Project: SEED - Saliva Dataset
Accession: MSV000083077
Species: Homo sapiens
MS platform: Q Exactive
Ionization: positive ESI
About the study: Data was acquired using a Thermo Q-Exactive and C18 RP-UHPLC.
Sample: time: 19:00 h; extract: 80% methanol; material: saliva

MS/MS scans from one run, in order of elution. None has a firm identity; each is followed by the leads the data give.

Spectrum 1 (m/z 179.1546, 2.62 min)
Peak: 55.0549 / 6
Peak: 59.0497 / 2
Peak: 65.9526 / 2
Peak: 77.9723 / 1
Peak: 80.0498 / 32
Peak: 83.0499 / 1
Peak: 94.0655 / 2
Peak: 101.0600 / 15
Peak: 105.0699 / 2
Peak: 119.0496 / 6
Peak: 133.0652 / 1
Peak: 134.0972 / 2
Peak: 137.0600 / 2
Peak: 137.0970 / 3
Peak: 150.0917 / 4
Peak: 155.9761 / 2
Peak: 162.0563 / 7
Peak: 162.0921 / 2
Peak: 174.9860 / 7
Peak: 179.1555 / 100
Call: Best ion formula, uncertain: C11H19N2+. Confidence 0.81.
Candidates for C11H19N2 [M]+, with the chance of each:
6-pyridin-1-ium-1-ylhexan-1-amine, NCCCCCC[n+]1ccccc1 (0.30)
other (0.70)
Assigned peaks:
179.1555 C11H19N2+ precursor
134.0972 C9H12N+ (loss of C2H7N)
105.0699 C8H9+ (loss of C3H10N2)
94.0655 C6H8N+ (loss of C5H11N)
80.0498 C5H6N+ (loss of C6H13N)
55.0549 C4H7+

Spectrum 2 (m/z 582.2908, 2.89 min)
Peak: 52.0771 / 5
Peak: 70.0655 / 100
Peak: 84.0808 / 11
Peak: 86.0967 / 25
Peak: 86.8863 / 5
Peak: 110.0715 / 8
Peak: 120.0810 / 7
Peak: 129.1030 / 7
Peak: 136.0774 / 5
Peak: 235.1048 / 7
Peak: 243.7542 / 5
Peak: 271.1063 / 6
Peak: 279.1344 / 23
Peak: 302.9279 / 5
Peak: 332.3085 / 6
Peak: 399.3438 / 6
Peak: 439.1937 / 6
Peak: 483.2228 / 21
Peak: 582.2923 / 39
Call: By mass alone: 129.1030 C6H13N2O+, 120.0810 C8H10N+, 110.0715 C5H8N3+, 86.0967 C5H12N+, 84.0808 C5H10N+, 70.0655 C4H8N+. Often a marker: 86.0967 (leucine or isoleucine immonium), 70.0655 (proline immonium); isomers are possible. No formula scored well. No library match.

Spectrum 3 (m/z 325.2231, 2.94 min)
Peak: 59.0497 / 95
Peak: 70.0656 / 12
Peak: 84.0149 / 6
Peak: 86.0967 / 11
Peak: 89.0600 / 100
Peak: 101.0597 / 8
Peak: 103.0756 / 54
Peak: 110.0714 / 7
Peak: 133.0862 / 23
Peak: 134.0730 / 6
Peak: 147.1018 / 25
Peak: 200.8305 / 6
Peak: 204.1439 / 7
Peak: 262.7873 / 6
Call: By mass alone: 147.1018 C7H15O3+, 133.0862 C6H13O3+, 110.0714 C5H8N3+, 103.0756 C5H11O2+, 101.0597 C5H9O2+, 89.0600 C4H9O2+, 86.0967 C5H12N+, 70.0656 C4H8N+, 59.0497 C3H7O+. Often a marker: 133.0862 (polyethylene glycol unit), 89.0600 (polyethylene glycol unit); isomers are possible. No formula scored well. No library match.

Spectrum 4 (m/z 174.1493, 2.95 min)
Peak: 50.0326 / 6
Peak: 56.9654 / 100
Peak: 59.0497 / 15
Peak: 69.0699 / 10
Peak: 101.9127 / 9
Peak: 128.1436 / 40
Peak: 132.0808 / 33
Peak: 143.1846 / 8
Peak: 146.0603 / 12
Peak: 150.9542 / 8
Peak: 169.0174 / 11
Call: C9H20NO2+; most likely C9H19NO2 as [M+H]+. No structure assigned.

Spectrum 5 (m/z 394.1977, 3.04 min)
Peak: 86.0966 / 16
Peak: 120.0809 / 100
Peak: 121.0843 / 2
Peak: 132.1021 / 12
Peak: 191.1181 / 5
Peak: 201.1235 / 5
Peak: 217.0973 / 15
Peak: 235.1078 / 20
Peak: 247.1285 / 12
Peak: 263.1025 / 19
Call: C19H28N3O6+; most likely C19H27N3O6 as [M+H]+. No structure assigned. Class: Polypeptides. Confidence 1.00.
Candidates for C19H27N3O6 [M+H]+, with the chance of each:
Phe-Asp-Ile, CCC(C)C(NC(=O)C(CC(=O)O)NC(=O)C(N)Cc1ccccc1)C(=O)O (0.19)
Phe-Asp-Leu, CC(C)CC(NC(=O)C(CC(=O)O)NC(=O)C(N)Cc1ccccc1)C(=O)O (0.13)
other (0.68)
Assigned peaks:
263.1025 C13H15N2O4+
247.1285 C10H19N2O5+
235.1078 C12H15N2O3+
217.0973 C12H13N2O2+
201.1235 C9H17N2O3+
191.1181 C11H15N2O+
132.1021 C6H14NO2+
120.0809 C8H10N+
86.0966 C5H12N+

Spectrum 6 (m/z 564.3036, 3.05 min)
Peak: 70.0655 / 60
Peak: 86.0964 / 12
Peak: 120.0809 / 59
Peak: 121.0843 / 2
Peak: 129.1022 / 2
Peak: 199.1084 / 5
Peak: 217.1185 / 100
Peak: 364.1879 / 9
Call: C27H42N5O8+; most likely C27H41N5O8 as [M+H]+. No structure assigned. Class: Polypeptides. Confidence 0.87.
Assigned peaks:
364.1879 C18H26N3O5+
217.1185 C9H17N2O4+
199.1084 C9H15N2O3+
120.0809 C8H10N+
86.0964 C5H12N+
70.0655 C4H8N+

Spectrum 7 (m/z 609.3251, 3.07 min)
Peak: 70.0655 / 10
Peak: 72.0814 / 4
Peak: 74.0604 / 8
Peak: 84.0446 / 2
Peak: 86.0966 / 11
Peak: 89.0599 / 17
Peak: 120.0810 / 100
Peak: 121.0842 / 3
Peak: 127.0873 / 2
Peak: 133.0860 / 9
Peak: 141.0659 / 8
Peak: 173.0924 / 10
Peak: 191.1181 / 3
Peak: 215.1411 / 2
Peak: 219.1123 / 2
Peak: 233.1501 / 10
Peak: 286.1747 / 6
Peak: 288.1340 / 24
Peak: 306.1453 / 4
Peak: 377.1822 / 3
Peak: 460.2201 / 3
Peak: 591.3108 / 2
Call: By mass alone: 173.0924 C7H13N2O3+, 141.0659 C6H9N2O2+, 133.0860 C6H13O3+, 120.0810 C8H10N+, 89.0599 C4H9O2+, 86.0966 C5H12N+, 74.0604 C3H8NO+, 70.0655 C4H8N+. Often a marker: 120.0810 (phenylalanine immonium), 89.0599 (polyethylene glycol unit); isomers are possible. Formula candidates: C28H45N6O9+, score 0.34. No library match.

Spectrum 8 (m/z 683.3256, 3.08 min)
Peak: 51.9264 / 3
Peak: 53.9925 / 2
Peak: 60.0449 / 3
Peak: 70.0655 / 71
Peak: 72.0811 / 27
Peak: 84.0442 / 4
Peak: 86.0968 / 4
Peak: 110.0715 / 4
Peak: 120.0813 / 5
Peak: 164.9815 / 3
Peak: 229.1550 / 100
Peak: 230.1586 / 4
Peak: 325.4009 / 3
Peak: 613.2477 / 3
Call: C30H47N6O12+; most likely C30H46N6O12 as [M+H]+. No structure assigned. Confidence 0.85.
Assigned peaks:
229.1550 C11H21N2O3+
120.0813 C8H10N+
110.0715 C5H8N3+
72.0811 C4H10N+
70.0655 C4H8N+

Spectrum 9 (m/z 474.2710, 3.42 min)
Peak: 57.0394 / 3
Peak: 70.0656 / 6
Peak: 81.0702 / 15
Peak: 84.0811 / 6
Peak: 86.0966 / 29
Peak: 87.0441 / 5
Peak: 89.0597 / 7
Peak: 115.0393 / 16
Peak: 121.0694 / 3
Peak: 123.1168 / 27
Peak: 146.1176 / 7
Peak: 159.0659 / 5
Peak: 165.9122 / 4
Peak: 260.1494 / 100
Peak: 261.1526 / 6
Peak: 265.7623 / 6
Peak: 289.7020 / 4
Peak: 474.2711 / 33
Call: C23H40NO9+; most likely C23H39NO9 as [M+H]+. No structure assigned. A better scan would help confirm this. Confidence 0.85.
Candidates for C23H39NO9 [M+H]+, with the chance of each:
COC(=O)CCC(=O)OCCOCCN1C(C)(C)CC(OC(=O)CCC(=O)OC)CC1(C)C (in silico) (0.18)
other (0.82)
Assigned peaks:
474.2711 C23H40NO9+ precursor
260.1494 C12H22NO5+
159.0659 C7H11O4+
146.1176 C7H16NO2+
123.1168 C9H15+
115.0393 C5H7O3+
89.0597 C4H9O2+
87.0441 C4H7O2+
86.0966 C5H12N+
84.0811 C5H10N+
81.0702 C6H9+
70.0656 C4H8N+

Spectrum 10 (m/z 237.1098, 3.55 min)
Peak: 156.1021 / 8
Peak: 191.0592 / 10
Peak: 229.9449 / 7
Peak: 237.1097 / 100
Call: Composition C11H18NaO4+; not identified further. Another ion of the same compound would help confirm this.

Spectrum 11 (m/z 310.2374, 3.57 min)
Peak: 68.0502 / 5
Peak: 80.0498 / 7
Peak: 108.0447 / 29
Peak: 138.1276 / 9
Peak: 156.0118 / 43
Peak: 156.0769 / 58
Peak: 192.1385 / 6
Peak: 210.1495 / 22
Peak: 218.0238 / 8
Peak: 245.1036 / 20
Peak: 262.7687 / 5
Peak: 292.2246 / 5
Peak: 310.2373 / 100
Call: Composition C18H32NO3+; not identified further. A better scan would help confirm this.

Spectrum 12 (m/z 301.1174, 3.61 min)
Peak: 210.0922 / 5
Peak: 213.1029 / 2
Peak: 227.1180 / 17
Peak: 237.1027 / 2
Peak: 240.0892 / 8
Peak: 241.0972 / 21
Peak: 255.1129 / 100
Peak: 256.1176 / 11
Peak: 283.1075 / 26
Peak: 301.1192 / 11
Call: C16H17N2O4+; most likely C16H16N2O4 as [M+H]+. No structure assigned. Confidence 0.86.
Candidates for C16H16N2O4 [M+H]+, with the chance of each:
C=CC1=C(C)C(=CC2=C(C)C(=CCC(=O)O)C(=O)N2)NC1=O (in silico) (0.05)
C=CC1=C(C)C(=O)NC1=CC1=C(C)C(=CCC(=O)O)C(=O)N1 (in silico) (0.05)
other (0.90)
Assigned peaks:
301.1192 C16H17N2O4+ precursor
283.1075 C16H15N2O3+ (loss of H2O)
255.1129 C15H15N2O2+ (loss of CH2O2)
241.0972 C14H13N2O2+ (loss of C2H4O2)
227.1180 C14H15N2O+ (loss of C2H2O3)
210.0922 C14H12NO+ (loss of C2H5NO3)

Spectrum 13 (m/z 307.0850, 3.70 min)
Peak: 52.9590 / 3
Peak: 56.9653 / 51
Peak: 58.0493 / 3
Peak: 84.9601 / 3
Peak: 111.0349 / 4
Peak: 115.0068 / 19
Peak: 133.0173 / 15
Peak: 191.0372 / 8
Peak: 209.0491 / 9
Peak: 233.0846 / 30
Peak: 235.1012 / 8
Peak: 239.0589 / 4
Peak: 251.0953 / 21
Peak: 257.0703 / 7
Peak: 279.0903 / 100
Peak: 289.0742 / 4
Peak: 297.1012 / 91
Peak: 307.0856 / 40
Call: Likely calcium adduct ion: CaC14H19O5+. Confidence 0.90.

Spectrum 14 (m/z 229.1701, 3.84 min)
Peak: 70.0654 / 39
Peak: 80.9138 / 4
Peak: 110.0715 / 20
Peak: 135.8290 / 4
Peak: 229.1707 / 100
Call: C15H21N2+; most likely C15H20N2 as [M+H]+. No structure assigned. Confidence 0.88.
Assigned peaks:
229.1707 C15H21N2+ precursor
70.0654 C4H8N+

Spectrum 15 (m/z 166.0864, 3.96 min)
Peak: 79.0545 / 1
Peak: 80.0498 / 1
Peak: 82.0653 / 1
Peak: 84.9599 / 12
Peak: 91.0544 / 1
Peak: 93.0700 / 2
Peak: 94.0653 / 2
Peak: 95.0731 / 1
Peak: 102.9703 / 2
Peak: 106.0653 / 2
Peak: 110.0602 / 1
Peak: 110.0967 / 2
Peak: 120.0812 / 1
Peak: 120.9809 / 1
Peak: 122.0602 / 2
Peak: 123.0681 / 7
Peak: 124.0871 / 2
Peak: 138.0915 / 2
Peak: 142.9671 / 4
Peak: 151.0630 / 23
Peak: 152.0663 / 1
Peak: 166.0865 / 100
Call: C9H12NO2+; most likely C9H11NO2 as [M+H]+. No structure assigned. Confidence 0.77.
Assigned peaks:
166.0865 C9H12NO2+ precursor
151.0630 C8H9NO2+•
138.0915 C8H12NO+ (loss of CO)
123.0681 C7H9NO+•
122.0602 C7H8NO+ (loss of C2H4O)
120.0812 C8H10N+ (loss of CH2O2)
110.0967 C7H12N+ (loss of C2O2)
110.0602 C6H8NO+ (loss of C3H4O)
106.0653 C7H8N+ (loss of C2H4O2)
94.0653 C6H8N+ (loss of C3H4O2)
93.0700 C7H9+ (loss of C2H3NO2)
91.0544 C7H7+ (loss of C2H5NO2)
82.0653 C5H8N+ (loss of C4H4O2)
